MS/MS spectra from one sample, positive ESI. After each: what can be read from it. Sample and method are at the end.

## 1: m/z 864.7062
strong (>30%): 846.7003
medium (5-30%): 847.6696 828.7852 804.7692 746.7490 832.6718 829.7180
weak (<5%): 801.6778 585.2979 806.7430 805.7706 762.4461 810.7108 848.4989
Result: Ion formula probably C55H94NO6+. Elutes at 15.1 min.

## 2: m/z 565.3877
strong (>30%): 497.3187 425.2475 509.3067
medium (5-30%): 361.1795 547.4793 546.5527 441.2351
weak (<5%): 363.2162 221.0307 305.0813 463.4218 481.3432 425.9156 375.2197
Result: Ion formula probably C36H53O5+. This scan alone may not settle the call. Some main peaks are unassigned, so the spectrum may be mixed. Elutes at 15.1 min.

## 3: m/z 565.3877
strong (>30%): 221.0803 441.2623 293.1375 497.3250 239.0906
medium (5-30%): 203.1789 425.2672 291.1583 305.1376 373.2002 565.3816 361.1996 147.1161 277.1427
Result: Losses from the precursor: C5H8 to 497.3250. Fragments: 441.2623 C27H37O5+, 293.1375 C16H21O5+, 221.0803 C12H13O4+. Likely formula C36H52O5 ([M+H]+, ion C36H53O5+). Estimated probability 0.81. Elutes at 15.1 min.
Possible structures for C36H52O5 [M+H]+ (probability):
- CCC(C)C(=O)C12C(=O)C3=C(OC(C)(C)C4OC34)C(CC=C(C)C)(CC(CC=C(C)C)C1(C)CCC=C(C)C)C2=O (in silico) (0.14)
- other (0.86)

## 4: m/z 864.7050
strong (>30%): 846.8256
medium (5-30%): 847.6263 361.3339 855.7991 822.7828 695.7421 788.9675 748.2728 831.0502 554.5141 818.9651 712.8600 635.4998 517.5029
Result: Main product ions: 635.4998 C42H67O4+, 554.5141 C34H68NO4+. Ion formula probably C55H94NO6+. Some main peaks are unassigned, so the spectrum may be mixed. Elutes at 15.3 min.

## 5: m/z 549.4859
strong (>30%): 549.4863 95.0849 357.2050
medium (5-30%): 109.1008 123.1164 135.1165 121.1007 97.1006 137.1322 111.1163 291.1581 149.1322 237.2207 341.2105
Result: Fragments with one fitting formula: 123.1164 C9H15+, 109.1008 C8H13+, 95.0849 C7H11+. Elutes at 15.4 min.

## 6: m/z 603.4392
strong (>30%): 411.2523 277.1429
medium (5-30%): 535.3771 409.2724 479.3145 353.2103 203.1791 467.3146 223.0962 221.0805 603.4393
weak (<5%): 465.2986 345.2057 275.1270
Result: Losses from the precursor: C5H8 to 535.3771. Peaks explained: 535.3771 C35H51O4+, 411.2523 C26H35O4+, 277.1429 C16H21O4+. Ion formula probably C40H59O4+. Estimated probability 0.51. Elutes at 15.3 min.

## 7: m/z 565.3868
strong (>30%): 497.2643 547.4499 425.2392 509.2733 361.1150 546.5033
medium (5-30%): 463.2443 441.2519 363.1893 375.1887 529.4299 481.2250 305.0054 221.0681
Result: Ion formula probably C36H53O5+. This scan alone may not settle the call. Some main peaks are unassigned, so the spectrum may be mixed. Elutes at 15.4 min.

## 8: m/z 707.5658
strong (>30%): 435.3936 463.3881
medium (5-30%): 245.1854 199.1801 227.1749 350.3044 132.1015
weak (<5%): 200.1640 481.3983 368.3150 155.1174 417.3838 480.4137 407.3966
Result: Fragments with one fitting formula: 132.1015 C6H14NO2+. Ranked ion formulas (unconfirmed): C40H75N4O6+ 0.12. Elutes at 15.0 min.

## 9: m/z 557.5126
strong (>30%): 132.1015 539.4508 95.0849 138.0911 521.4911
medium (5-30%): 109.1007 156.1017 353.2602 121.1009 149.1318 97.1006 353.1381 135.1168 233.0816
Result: Losses from the precursor: 2 H2O to 521.4911. Fragments: 521.4911 C34H65O3+, 149.1318 C11H17+, 121.1009 C9H13+, 109.1007 C8H13+, 97.1006 C7H13+, 95.0849 C7H11+. Ion formula probably C34H69O5+. Elutes at 15.3 min.

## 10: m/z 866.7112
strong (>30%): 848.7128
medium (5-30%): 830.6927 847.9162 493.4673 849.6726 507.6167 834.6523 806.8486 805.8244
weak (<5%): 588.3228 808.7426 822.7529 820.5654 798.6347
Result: Losses from the precursor: 2 H2O to 830.6927. Ion formula probably C55H94NO6+. The selected precursor is its M+2 isotope peak. Elutes at 15.2 min.

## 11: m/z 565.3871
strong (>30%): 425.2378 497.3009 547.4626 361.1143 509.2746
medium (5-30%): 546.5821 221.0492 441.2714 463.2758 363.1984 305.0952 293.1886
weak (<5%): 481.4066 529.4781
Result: Ion formula probably C36H53O5+. This scan alone may not settle the call. Some main peaks are unassigned, so the spectrum may be mixed. Elutes at 15.2 min.

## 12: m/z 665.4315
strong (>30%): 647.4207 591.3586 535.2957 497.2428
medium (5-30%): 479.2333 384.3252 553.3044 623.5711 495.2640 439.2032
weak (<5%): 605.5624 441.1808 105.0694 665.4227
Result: Losses from the precursor: H2O to 647.4207. Ranked ion formulas (unconfirmed): C43H57N2O4+ 0.09. Elutes at 15.4 min.

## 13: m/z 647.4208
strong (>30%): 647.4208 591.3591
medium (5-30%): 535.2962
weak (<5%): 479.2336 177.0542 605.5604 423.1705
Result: Losses from the precursor: C4H8 to 591.3591. Ranked ion formulas (unconfirmed): C30H63O14+ 0.44. Elutes at 15.3 min.

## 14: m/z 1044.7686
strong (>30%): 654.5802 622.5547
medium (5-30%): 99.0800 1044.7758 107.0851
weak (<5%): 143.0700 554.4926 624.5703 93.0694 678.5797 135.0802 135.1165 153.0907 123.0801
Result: Fragments with one fitting formula: 107.0851 C8H11+, 99.0800 C6H11O+. Elutes at 15.2 min.

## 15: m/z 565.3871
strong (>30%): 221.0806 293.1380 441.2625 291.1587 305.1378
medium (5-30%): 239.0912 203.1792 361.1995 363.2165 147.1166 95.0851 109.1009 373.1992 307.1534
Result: Main product ions: 293.1380 C16H21O5+, 221.0806 C12H13O4+. Likely formula C36H52O5 ([M+H]+, ion C36H53O5+). Estimated probability 0.79. Elutes at 15.2 min.
Possible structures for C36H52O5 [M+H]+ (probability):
- CCC(C)C(=O)C12C(=O)C3=C(OC(C)(C)C4OC34)C(CC=C(C)C)(CC(CC=C(C)C)C1(C)CCC=C(C)C)C2=O (in silico) (0.14)
- other (0.86)

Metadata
Source given for the study: soil microbial community
Mass spectrometer: LTQ Orbitrap Velos Pro
Time: 90 min after wet-up
Method: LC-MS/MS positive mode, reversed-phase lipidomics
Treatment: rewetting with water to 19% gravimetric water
Material: arid grassland soil
Title: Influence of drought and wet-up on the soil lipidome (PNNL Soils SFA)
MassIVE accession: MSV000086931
